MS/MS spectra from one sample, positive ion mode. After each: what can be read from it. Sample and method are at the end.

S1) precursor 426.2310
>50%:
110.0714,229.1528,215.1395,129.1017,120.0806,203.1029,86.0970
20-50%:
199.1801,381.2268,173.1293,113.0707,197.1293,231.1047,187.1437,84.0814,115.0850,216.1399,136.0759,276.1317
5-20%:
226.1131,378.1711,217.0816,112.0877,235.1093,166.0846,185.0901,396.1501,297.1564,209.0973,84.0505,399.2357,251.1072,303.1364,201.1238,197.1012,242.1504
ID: By mass alone: 136.0759 C8H10NO+, 120.0806 C8H10N+, 113.0707 C5H9N2O+, 86.0970 C5H12N+, 84.0814 C5H10N+. Retention time: 3.1 min.

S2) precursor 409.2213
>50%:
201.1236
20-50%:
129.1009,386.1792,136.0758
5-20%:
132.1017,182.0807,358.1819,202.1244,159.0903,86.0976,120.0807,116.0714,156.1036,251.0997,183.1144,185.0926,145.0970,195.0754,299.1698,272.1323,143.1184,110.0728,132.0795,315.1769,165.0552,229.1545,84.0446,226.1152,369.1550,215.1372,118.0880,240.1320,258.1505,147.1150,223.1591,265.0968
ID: By mass alone: 145.0970 C6H13N2O2+, 143.1184 C7H15N2O+, 136.0758 C8H10NO+, 120.0807 C8H10N+, 84.0446 C4H6NO+. Retention time: 3.1 min.

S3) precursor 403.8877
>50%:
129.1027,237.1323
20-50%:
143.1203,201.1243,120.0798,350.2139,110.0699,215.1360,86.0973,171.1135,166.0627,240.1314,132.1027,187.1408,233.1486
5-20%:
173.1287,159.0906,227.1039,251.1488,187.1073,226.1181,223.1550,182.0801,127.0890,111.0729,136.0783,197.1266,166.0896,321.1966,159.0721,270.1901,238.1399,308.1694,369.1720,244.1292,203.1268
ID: By mass alone: 132.1027 C6H14NO2+, 129.1027 C6H13N2O+, 120.0798 C8H10N+. Retention time: 3.1 min.

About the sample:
Species: Homo sapiens
MS platform: maXis
Study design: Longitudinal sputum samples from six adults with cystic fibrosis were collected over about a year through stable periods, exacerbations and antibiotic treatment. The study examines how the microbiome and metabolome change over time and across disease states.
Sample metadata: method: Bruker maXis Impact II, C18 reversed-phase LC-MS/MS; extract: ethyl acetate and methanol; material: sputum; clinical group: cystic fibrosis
Study: Longitudinal CF Sputum Samples
